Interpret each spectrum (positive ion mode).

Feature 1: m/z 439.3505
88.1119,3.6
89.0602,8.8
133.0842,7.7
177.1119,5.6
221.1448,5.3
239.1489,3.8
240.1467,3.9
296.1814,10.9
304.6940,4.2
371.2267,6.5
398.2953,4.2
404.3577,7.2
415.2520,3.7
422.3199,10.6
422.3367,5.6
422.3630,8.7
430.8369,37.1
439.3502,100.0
Small ions: 89.0602 C4H9O2+, 88.1119 C5H14N+. Commonly read as 89.0602 (polyethylene glycol unit), though other structures fit. No formula scored well. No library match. tR 3.9 min.

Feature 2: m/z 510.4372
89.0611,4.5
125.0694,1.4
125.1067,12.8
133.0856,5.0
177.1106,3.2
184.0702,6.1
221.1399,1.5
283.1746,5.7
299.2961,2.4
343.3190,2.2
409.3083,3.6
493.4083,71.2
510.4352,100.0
Small ions: 125.1067 C7H13N2+. Ranked ion formulas (unconfirmed): C28H56N5O3+ (score 0.13, explains 67%). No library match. tR 3.0 min.

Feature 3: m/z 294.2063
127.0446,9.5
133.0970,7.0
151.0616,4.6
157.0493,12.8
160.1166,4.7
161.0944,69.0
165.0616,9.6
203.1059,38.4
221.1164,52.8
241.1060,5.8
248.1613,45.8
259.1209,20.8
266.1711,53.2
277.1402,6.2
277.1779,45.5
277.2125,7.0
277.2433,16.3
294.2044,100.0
Composition C17H28NO3+; not identified further. tR 3.2 min.

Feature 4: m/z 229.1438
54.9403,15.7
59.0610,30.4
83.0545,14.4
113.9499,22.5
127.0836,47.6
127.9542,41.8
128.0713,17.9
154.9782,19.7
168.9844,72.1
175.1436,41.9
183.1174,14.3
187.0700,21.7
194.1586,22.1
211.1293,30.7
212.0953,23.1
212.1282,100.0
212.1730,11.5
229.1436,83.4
Small ions: 59.0610 C2H7N2+. No formula scored well. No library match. tR 2.6 min.

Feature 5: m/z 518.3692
86.0999,2.9
132.1379,100.0
133.0977,11.1
133.1405,31.4
159.0636,49.2
341.3011,3.3
355.3125,4.2
360.0677,4.3
381.3004,47.1 = C23H41O4+
441.3163,18.3
441.3459,2.8
458.2323,3.9
467.3451,2.9
483.3541,13.9 = C27H49NO6+•
483.3872,6.6
501.3440,12.3 = C27H49O8+
501.4125,5.0
518.3643,73.9 = C27H52NO8+ precursor
Composition C27H52NO8+; not identified further. A better scan would help confirm this. Estimated probability 0.94. tR 2.9 min.

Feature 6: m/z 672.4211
89.0592,1.2
133.0850,2.4
177.1129,2.0
285.2883,1.6
295.1911,1.1 = C17H27O4+
296.1893,1.1
329.3042,0.7
459.2796,1.6
465.2406,0.9
489.3558,21.2
552.4335,3.7
611.4899,0.9
612.4456,1.2
613.3481,24.2 = C30H55NaO9P+
614.3929,1.0
637.1603,0.8
655.5035,9.3
672.4189,100.0 = C33H64NNaO9P+ precursor
Tentatively the lipid PC 25:1;O (C33H64NO9P, [M+Na]+). A better scan would help confirm this. Estimated probability 0.60. tR 2.3 min.

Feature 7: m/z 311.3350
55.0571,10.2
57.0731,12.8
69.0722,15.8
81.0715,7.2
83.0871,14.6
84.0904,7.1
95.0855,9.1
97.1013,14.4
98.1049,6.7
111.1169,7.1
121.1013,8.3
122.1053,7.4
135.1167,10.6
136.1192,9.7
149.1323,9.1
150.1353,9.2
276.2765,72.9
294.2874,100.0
Small ions: 111.1169 C8H15+, 97.1013 C7H13+, 95.0855 C7H11+. No formula scored well. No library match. tR 3.5 min.

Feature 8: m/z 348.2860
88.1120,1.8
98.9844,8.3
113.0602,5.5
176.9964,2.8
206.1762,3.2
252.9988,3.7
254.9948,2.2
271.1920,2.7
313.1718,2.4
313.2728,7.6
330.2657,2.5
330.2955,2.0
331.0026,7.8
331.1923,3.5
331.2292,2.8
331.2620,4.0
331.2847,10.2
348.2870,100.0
Small ions: 113.0602 C6H9O2+, 88.1120 C5H14N+. No formula scored well. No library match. tR 1.3 min.

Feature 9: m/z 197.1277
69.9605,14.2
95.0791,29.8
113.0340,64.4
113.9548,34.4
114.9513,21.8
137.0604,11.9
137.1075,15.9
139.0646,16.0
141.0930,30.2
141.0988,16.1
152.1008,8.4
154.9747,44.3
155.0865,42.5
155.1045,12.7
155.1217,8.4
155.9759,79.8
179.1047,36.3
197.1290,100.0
Ion formula probably C10H17N2O2+. This spectrum alone may not be enough to confirm it. tR 2.3 min.

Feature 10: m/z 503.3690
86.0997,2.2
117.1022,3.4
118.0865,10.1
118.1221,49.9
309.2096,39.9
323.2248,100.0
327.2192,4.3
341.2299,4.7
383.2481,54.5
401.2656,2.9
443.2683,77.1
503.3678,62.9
Small ions: 118.1221 C6H16NO+, 118.0865 C5H12NO2+. No formula scored well. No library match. tR 3.2 min.

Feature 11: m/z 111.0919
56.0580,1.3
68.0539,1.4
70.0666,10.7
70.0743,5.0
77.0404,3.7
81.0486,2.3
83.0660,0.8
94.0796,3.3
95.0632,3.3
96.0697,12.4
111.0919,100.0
Ion formula probably C6H11N2+. This spectrum alone may not be enough to confirm it. tR 2.6 min.

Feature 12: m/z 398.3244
88.1123,10.1 = C5H14N+
95.0853,7.4 = C7H11+
113.1021,7.2
145.1028,8.5
159.1179,7.6
177.1600,8.0
187.1521,8.3
193.1602,7.9
205.1996,11.4
207.1766,8.7
271.2455,11.1
289.2532,55.5 = C20H33O+
338.2929,12.5
338.9662,8.3
363.2915,37.7
381.3003,100.0 = C23H41O4+
381.3557,8.9
398.3242,73.9 = C23H44NO4+ precursor
Composition C23H44NO4+; not identified further. A better scan would help confirm this. Estimated probability 0.90. tR 2.5 min.

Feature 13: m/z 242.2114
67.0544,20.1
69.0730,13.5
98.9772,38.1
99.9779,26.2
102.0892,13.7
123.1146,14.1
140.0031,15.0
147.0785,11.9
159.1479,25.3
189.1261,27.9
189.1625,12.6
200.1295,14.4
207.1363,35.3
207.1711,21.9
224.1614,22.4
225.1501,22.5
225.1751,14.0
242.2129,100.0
Small ions: 67.0544 C5H7+. No formula scored well. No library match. tR 3.2 min.

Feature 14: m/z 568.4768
88.1124,7.5
89.0615,3.4
102.1230,1.5
210.1850,1.8 = C13H24NO+
211.1862,1.8
286.2464,1.5
313.3020,2.2
327.1978,5.7
344.8698,2.3
357.3346,3.8
392.3065,1.8
464.2856,3.3
506.2462,6.2
508.2466,4.8
524.1577,2.1
551.4208,3.6
551.4519,29.5 = C30H63O8+
568.4779,100.0 = C30H66NO8+ precursor
Ion formula probably C30H66NO8+. This spectrum alone may not be enough to confirm it. Estimated probability 0.76. tR 3.4 min.

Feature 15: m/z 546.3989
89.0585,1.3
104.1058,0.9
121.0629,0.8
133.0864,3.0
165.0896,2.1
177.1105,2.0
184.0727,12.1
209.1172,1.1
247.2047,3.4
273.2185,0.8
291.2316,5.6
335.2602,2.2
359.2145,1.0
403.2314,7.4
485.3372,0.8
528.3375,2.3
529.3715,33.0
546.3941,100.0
Mass differences fit NH3 to 529.3715. Small ions: 133.0864 C6H13O3+. No formula scored well. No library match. tR 1.4 min.

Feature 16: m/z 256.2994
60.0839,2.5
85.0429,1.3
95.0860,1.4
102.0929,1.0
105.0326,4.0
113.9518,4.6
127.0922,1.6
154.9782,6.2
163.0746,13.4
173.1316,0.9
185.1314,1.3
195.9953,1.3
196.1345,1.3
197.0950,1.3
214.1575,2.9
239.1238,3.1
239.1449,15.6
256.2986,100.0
No formula scored well. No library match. tR 1.2 min.

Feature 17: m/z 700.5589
89.0617,0.7
133.0840,1.8
177.1096,1.5
269.2747,0.9
313.3134,0.8
356.2909,30.4
357.3321,0.9
367.2831,2.4 = C22H39O4+
459.2812,0.9
459.2977,0.7
517.3900,1.0
580.5476,0.9
641.3723,2.0
683.5255,12.1 = C36H75O11+
700.5555,100.0 = C36H78NO11+ precursor
[M+NH4]+ of C36H74O11; a weak lead is CCCCCCCCCCCCCCCCOCCOCCOCCOCCOCCOCCOCCOCCOCCOCCO or something close to it. Likely class: Organooxygen compounds. Estimated probability 0.67. tR 3.2 min.
Ranked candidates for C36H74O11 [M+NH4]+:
CCCCCCCCCCCCCCCCOCCOCCOCCOCCOCCOCCOCCOCCOCCOCCO (0.67)
something else (0.33)

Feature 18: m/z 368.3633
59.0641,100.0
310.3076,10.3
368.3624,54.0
Ion formula probably C22H46N3O+. Another ion of the same compound would help confirm this. Some main peaks are unassigned, so the spectrum may be mixed. tR 3.6 min.

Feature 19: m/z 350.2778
83.0871,4.9
98.9879,2.1
100.1120,4.6 = C6H14N+
107.0895,2.1
135.1162,2.4 = C10H15+
137.1308,2.1
151.0964,2.2
207.1867,1.7
225.1948,14.6 = C13H25N2O+
226.1807,2.5 = C13H24NO2+
227.2071,1.9
230.0957,2.2
235.2084,2.1
263.1559,1.7
315.2756,3.9
333.2183,3.1
333.2767,14.9 = C20H35N3O+•
350.2804,100.0 = C20H36N3O2+ precursor
Likely formula C20H35N3O2 ([M+H]+, ion C20H36N3O2+). A better scan would help confirm this. Estimated probability 0.81. tR 1.5 min.
Ranked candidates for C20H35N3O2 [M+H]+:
1,3-dicyclohexyl-1-(cyclohexylcarbamoyl)urea, O=C(NC1CCCCC1)N(C(=O)NC1CCCCC1)C1CCCCC1 (0.39)
1,1-dicyclohexyl-3-(cyclohexylcarbamoyl)urea, O=C(NC(=O)N(C1CCCCC1)C1CCCCC1)NC1CCCCC1 (0.03)
something else (0.58)

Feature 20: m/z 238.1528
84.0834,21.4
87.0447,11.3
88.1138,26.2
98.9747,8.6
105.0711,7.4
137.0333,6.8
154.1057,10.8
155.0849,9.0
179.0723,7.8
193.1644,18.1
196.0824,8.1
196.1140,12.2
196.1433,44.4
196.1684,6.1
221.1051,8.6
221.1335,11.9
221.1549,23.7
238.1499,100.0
Mass differences fit C2H2O to 196.1433. Small ions: 87.0447 C4H7O2+. No formula scored well. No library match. tR 2.1 min.

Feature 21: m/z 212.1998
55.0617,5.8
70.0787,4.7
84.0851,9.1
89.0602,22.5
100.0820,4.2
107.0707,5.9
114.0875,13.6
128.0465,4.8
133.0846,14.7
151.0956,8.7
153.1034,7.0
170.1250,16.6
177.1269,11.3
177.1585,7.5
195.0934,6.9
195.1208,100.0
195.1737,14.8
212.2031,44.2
Ion formula probably C13H26NO+. This spectrum alone may not be enough to confirm it. Some main peaks are unassigned, so the spectrum may be mixed. tR 2.6 min.

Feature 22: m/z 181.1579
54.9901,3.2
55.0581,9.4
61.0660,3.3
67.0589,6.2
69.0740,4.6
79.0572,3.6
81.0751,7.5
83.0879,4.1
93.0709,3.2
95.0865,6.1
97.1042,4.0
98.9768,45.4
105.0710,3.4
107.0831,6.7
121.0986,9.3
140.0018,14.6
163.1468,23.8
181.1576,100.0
Composition C12H21O+; not identified further. Another ion of the same compound would help confirm this. tR 3.2 min.

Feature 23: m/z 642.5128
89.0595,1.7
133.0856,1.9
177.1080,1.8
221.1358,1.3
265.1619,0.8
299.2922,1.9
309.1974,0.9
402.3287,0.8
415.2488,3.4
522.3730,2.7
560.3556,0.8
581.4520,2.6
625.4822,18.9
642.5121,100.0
Ion formula probably C33H72NO10+. This spectrum alone may not be enough to confirm it. tR 2.8 min.

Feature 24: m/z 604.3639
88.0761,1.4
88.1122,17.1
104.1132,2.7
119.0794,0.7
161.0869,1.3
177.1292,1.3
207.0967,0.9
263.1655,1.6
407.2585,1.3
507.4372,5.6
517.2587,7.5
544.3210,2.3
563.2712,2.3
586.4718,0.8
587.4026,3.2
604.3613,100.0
Small ions: 88.1122 C5H14N+, 88.0761 C4H10NO+. No formula scored well. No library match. tR 1.8 min.

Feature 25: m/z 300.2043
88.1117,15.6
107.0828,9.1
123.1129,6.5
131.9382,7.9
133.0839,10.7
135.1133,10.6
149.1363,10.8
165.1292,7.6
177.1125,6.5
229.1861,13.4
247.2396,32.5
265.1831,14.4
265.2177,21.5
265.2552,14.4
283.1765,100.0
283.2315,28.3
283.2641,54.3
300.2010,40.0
Mass differences fit NH3 to 283.1765. Small ions: 88.1117 C5H14N+. No formula scored well. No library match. tR 3.8 min.

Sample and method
Sample origin: Homo sapiens
Study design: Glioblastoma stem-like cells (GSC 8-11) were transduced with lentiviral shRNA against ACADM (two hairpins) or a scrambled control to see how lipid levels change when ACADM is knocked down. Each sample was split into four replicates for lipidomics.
Genotype: ACADM knockdown (shACADM6)
Material: cultured cells
Strain: GSC 8-11
Dataset: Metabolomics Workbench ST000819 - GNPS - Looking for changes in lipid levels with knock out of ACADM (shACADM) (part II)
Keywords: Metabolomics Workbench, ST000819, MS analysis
